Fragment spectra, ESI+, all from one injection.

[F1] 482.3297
428.298 100 C27H42NOS+ loss of 3 H2O
446.309 69 C27H44NO2S+ loss of 2 H2O
162.111 67 C7H16NO3+
482.330 48 precursor
337.251 47 C24H33O+
429.300 32
174.094 25 C8H16NOS+
464.323 21
319.237 17
464.250 16
480.302 14
449.300 14
333.164 13
131.087 13 C7H15S+
Result: [M+H]+ of C27H47NO4S; a weak lead is CSCCNC(=O)CCC(C)C1CCC2C3C(O)CC4CC(O)CCC4(C)C3CC(O)C12C or something close to it. A better scan would help confirm this. Estimated probability 0.52. RT 359 s.
Ranked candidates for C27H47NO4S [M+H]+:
  CSCCNC(=O)CCC(C)C1CCC2C3C(O)CC4CC(O)CCC4(C)C3CC(O)C12C: 0.37
  CSCCNC(=O)CCC(C)C1CCC2C3C(O)C(O)C4CC(O)CCC4(C)C3CCC12C: 0.11
  other: 0.52

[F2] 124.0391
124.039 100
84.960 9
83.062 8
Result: Tentative composition C6H6NO2+. RT 369 s.

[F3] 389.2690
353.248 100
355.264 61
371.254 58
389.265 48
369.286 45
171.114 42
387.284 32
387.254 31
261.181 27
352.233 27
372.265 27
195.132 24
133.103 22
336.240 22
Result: Tentative composition C24H37O4+. RT 366 s.

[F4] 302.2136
285.185 100 C16H29O2S+ loss of NH3
165.162 93 C12H21+
189.162 68 C14H21+
302.213 62 precursor
207.172 52 C14H23O+ loss of C2H9NOS
286.191 49
225.184 42 C14H25O2+ loss of C2H7NS
95.083 33
147.111 25
85.066 17
163.145 17
91.049 16
190.165 15
97.102 14
Result: Tentative composition C16H32NO2S+. A better scan would help confirm this. Estimated probability 0.80. RT 356 s.

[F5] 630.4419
630.444 100 precursor
131.069 65 C6H11O3+
563.377 29 C29H55O10+ loss of CH9NO2
613.416 20 C30H61O12+ loss of NH3
117.091 16 C6H13O2+
189.109 13
562.297 9
472.358 8
120.048 8
149.126 7
277.199 7 C14H29O5+
84.047 7
115.077 7
166.074 7
Result: Tentative composition C30H64NO12+. A better scan would help confirm this. Estimated probability 0.78. RT 376 s.

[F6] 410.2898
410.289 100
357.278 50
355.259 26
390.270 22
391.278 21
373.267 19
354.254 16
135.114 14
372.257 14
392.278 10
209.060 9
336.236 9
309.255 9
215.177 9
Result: Composition C23H40NO5+; not identified further. A better scan would help confirm this. RT 361 s.

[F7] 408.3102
391.283 100 C24H39O4+ loss of NH3
373.275 74 C24H37O3+ loss of H2O + NH3
309.255 69 C23H33+ loss of CH9NO4
355.261 62 C24H35O2+ loss of 2 H2O + NH3
392.287 25
145.101 24 C11H13+
337.254 15 C24H33O+ loss of H9NO3
374.274 14
213.164 12 C16H21+
310.260 11
356.266 10
215.179 9 C16H23+
149.132 8 C11H17+
227.177 7
Result: Tentatively 12-Ketolithocholic acid, CC(CCC(=O)O)C1CCC2C3CCC4CC(O)CCC4(C)C3CC(=O)C12C (C24H38O4, [M+NH4]+). Estimated probability 0.56. RT 380 s.
Ranked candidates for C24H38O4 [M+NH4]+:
  12-Ketolithocholic acid, CC(CCC(=O)O)C1CCC2C3CCC4CC(O)CCC4(C)C3CC(=O)C12C: 0.56
  7beta-Hydroxy-12-oxo-5beta-cholan-24-oic Acid, CC(CCC(=O)O)C1CCC2C3C(O)CC4CCCCC4(C)C3CC(=O)C12C: 0.07
  3a,7k-chenodeoxy-cholic-acid, CC(CCC(=O)O)C1CCC2C3C(=O)CC4CC(O)CCC4(C)C3CCC12C: 0.06
  other: 0.31

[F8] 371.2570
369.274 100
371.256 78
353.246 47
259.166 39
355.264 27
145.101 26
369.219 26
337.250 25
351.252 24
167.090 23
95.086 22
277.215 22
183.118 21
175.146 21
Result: Tentative composition C24H35O3+. RT 368 s.

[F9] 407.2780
371.257 100 C24H35O3+ loss of 2 H2O
389.269 76 C24H37O4+ loss of H2O
353.246 76 C24H33O2+ loss of 3 H2O
335.234 37 C24H31O+ loss of H8O4
199.144 28
372.265 28
390.270 27
373.270 24
391.284 24
357.278 20
354.243 19
355.255 17
119.085 13 C9H11+
163.110 13 C11H15O+
Result: C24H39O5+; most likely C24H38O5 as [M+H]+. No structure assigned. Estimated probability 0.87. RT 361 s.
Ranked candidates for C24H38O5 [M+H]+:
  3-Dehydrocholic acid, CC(CCC(=O)O)C1CCC2C3C(O)CC4CC(=O)CCC4(C)C3CC(O)C12C: 0.15
  CC(CCC(=O)O)C1CCC2C3C(O)CC4CC(O)CCC4(C)C3C(=O)CC12C: 0.05
  3alpha,12beta-Dihydroxy-11-oxo-5beta-cholan-24-oic Acid, CC(CCC(=O)O)C1CCC2C3CCC4CC(O)CCC4(C)C3C(=O)C(O)C12C: 0.04
  CC(CCC(=O)O)C1CCC2C3C(O)C(=O)C4CC(O)CCC4(C)C3CCC12C: 0.03
  CC(CCC(=O)O)C1CCC2C(CC=O)C(C3(C)CCC(O)CC3=O)CCC12C: 0.03
  other: 0.70

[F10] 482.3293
428.295 100 C27H42NOS+ loss of 3 H2O
482.329 50 precursor
446.307 45 C27H44NO2S+ loss of 2 H2O
337.251 33 C24H33O+
464.317 23 C27H46NO3S+ loss of H2O
429.302 19 C24H45O4S+ loss of C3H3N
162.112 16 C7H16NO3+
75.027 15 C3H7S+
338.256 14
92.053 10 C3H10NS+
319.239 10 C24H31+
174.093 10 C8H16NOS+
213.163 8 C16H21+
227.142 8 C16H19O+
Result: [M+H]+ of C27H47NO4S; a weak lead is CSCCNC(=O)CCC(C)C1CCC2C3C(O)CC4CC(O)CCC4(C)C3CC(O)C12C or something close to it. Estimated probability 0.52. RT 357 s.
Ranked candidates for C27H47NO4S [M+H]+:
  CSCCNC(=O)CCC(C)C1CCC2C3C(O)CC4CC(O)CCC4(C)C3CC(O)C12C: 0.41
  CSCCNC(=O)CCC(C)C1CCC2C3C(O)C(O)C4CC(O)CCC4(C)C3CCC12C: 0.12
  other: 0.47

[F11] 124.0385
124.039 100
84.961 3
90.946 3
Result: Tentative composition C6H6NO2+. A better scan would help confirm this. RT 367 s.

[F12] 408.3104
391.284 100 C24H39O4+ loss of NH3
309.259 58 C23H33+ loss of CH9NO4
355.260 48 C24H35O2+ loss of 2 H2O + NH3
373.272 47 C24H37O3+ loss of H2O + NH3
337.254 19 C24H33O+ loss of H9NO3
145.101 17 C11H13+
356.263 16
392.285 15
374.279 15
123.119 9
121.099 8
245.190 8 C17H25O+
293.175 8 C17H25O4+
214.168 8
Result: Likely 12-Ketolithocholic acid, CC(CCC(=O)O)C1CCC2C3CCC4CC(O)CCC4(C)C3CC(=O)C12C or a close isomer (C24H38O4, [M+NH4]+). Estimated probability 0.76. RT 381 s.
Ranked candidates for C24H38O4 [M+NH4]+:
  12-Ketolithocholic acid, CC(CCC(=O)O)C1CCC2C3CCC4CC(O)CCC4(C)C3CC(=O)C12C: 0.45
  3a,7k-chenodeoxy-cholic-acid, CC(CCC(=O)O)C1CCC2C3C(=O)CC4CC(O)CCC4(C)C3CCC12C: 0.07
  3beta-Hydroxy-11-oxo-5beta-cholan-24-oic Acid, CC(CCC(=O)O)C1CCC2C3CCC4CC(O)CCC4(C)C3C(=O)CC12C: 0.04
  CC(CCC(=O)O)C1CCC2C3CCC4CCCCC4(C)C3C(=O)C(O)C12C: 0.03
  other: 0.41

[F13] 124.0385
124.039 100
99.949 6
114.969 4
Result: Tentative composition C6H6NO2+. A better scan would help confirm this. RT 365 s.

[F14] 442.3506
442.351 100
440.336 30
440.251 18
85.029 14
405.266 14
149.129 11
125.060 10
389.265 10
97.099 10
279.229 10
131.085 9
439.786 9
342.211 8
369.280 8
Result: Tentative composition C25H48NO5+. A better scan would help confirm this. RT 370 s.

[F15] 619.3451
619.346 100 precursor
315.168 87
202.082 63
617.331 46
327.168 32
313.151 27
316.168 19
148.071 17 C4H10N3O3+
325.154 13
203.084 11
328.168 7
314.154 7
617.383 7
616.364 4
Result: Tentatively Stercobilinogen, CCC1C(=O)NC(Cc2[nH]c(Cc3[nH]c(CC4NC(=O)C(C)C4CC)c(C)c3CCC(=O)O)c(CCC(=O)O)c2C)C1C (C33H48N4O6, [M+Na]+). Estimated probability 0.67. RT 358 s.
Ranked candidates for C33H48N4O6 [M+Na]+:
  Stercobilinogen, CCC1C(=O)NC(Cc2[nH]c(Cc3[nH]c(CC4NC(=O)C(C)C4CC)c(C)c3CCC(=O)O)c(CCC(=O)O)c2C)C1C: 0.67
  other: 0.33

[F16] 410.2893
410.289 100 precursor
189.162 12 C14H21+
119.086 6 C9H11+
133.100 5 C10H13+
163.144 3
93.068 2
351.216 2 C20H31O5+ loss of C3H9N
408.222 2
355.259 1
147.118 1
271.225 1 C16H31O3+
372.222 1
162.111 1 C7H16NO3+
190.163 1
Result: Tentative composition C23H40NO5+. Estimated probability 0.56. RT 368 s.

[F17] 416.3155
357.278 100 C24H37O2+ loss of C2H5NO
358.281 23
414.329 22
161.132 15 C12H17+
189.162 11 C14H21+
221.153 11 C14H21O2+
135.116 11 C10H15+
119.085 10 C9H11+
147.114 8
175.145 7
84.081 6 C5H10N+
289.214 6 C19H29O2+
159.117 5 C12H15+
257.228 5
Result: Tentative composition C26H42NO3+. A better scan would help confirm this. Estimated probability 0.88. RT 370 s.

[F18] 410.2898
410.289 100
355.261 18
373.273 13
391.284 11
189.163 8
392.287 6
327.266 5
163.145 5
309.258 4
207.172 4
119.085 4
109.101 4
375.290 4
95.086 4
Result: Composition C23H40NO5+; not identified further. A better scan would help confirm this. RT 359 s.

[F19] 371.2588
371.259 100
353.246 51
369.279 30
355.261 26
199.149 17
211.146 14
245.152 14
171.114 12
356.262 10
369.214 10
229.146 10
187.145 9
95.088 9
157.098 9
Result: Tentative composition C24H35O3+. RT 368 s.

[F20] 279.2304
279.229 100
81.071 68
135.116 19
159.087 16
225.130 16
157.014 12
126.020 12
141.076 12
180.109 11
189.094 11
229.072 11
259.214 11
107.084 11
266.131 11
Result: Tentative composition C18H31O2+. RT 353 s.

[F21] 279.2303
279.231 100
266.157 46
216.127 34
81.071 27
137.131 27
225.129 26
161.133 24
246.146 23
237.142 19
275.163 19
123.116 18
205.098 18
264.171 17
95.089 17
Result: Composition C18H31O2+; not identified further. A better scan would help confirm this. Much of the strong signal is not assigned to this ion. RT 352 s.

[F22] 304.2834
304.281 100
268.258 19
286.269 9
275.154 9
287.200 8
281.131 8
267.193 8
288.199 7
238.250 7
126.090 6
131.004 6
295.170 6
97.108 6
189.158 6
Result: Tentative composition C17H38NO3+. A better scan would help confirm this. RT 375 s.

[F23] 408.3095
391.283 100 C24H39O4+ loss of NH3
355.262 72 C24H35O2+ loss of 2 H2O + NH3
373.272 71 C24H37O3+ loss of H2O + NH3
309.257 59 C23H33+ loss of CH9NO4
392.286 26
337.253 19 C24H33O+ loss of H9NO3
374.273 16
356.266 16
145.101 15 C11H13+
310.261 11
215.178 9 C16H23+
199.146 8 C15H19+
201.163 7 C15H21+
213.162 7 C16H21+
Result: Tentatively 12-Ketolithocholic acid, CC(CCC(=O)O)C1CCC2C3CCC4CC(O)CCC4(C)C3CC(=O)C12C (C24H38O4, [M+NH4]+). Likely class: Steroids and steroid derivatives. Estimated probability 0.57. RT 377 s.
Ranked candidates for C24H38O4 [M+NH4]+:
  12-Ketolithocholic acid, CC(CCC(=O)O)C1CCC2C3CCC4CC(O)CCC4(C)C3CC(=O)C12C: 0.57
  7beta-Hydroxy-12-oxo-5beta-cholan-24-oic Acid, CC(CCC(=O)O)C1CCC2C3C(O)CC4CCCCC4(C)C3CC(=O)C12C: 0.07
  3a,7k-chenodeoxy-cholic-acid, CC(CCC(=O)O)C1CCC2C3C(=O)CC4CC(O)CCC4(C)C3CCC12C: 0.06
  other: 0.30

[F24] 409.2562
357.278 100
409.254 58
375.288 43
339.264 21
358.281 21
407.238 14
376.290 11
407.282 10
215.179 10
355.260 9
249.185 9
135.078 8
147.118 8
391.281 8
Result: Tentative composition C23H37O6+. Another ion of the same compound would help confirm this. Much of the strong signal is not assigned to this ion. RT 373 s.

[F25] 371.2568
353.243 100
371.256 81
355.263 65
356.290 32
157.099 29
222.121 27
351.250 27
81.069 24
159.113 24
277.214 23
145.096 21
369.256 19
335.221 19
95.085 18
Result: Tentative composition C24H35O3+. May be an in-source fragment. Much of the strong signal is not assigned to this ion. RT 363 s.

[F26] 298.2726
280.263 100 C18H34NO+ loss of H2O
281.262 17
298.274 10 precursor
250.253 9 C17H32N+ loss of CH4O2
262.252 8 C18H32N+ loss of 2 H2O
260.147 6
144.088 6
277.146 5
124.078 5
159.115 5
276.128 5
189.114 5
205.151 5
263.234 5 C18H31O+ loss of H2O + NH3
Result: C18H36NO2+; most likely C18H35NO2 as [M+H]+. No structure assigned. Estimated probability 0.81. RT 382 s.
Ranked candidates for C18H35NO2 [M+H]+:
  Cassine, CC(=O)CCCCCCCCCCC1CCC(O)C(C)N1: 0.06
  other: 0.94

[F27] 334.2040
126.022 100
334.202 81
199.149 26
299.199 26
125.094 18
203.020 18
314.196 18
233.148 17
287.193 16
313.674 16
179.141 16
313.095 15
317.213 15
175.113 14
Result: Neutral losses: HF to 314.196. RT 385 s.

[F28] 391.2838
371.258 100
373.273 91 C24H37O3+ loss of H2O
355.262 65 C24H35O2+ loss of 2 H2O
391.282 54 precursor
325.253 32 C23H33O+ loss of CH6O3
309.256 31 C23H33+ loss of CH6O4
327.266 28 C23H35O+ loss of CH2O2 + H2O
372.257 25
374.273 24
147.116 22 C11H15+
337.250 17 C24H33O+ loss of 3 H2O
353.244 17
389.270 16
215.176 15
Result: Composition C24H39O4+; not identified further. Likely class: Steroids and steroid derivatives. Estimated probability 1.00. RT 383 s.

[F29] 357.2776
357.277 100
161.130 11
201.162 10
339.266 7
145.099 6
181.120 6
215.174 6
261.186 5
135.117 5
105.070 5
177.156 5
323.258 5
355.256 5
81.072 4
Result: Composition C24H37O2+; not identified further. RT 384 s.

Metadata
Organism: Mus musculus
MS platform: maXis
Study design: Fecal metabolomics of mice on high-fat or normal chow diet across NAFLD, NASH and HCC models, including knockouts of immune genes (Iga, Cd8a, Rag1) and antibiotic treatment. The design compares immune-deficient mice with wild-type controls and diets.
Material: feces
Genotype: wild type
Method: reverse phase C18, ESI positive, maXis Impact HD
Time: 11 months
Health: NASH, obesity, HCC
Antibiotics: none
Extract: ethanol-water (9:1)
Strain: C57Bl/6
Treatment: high-fat diet
Project: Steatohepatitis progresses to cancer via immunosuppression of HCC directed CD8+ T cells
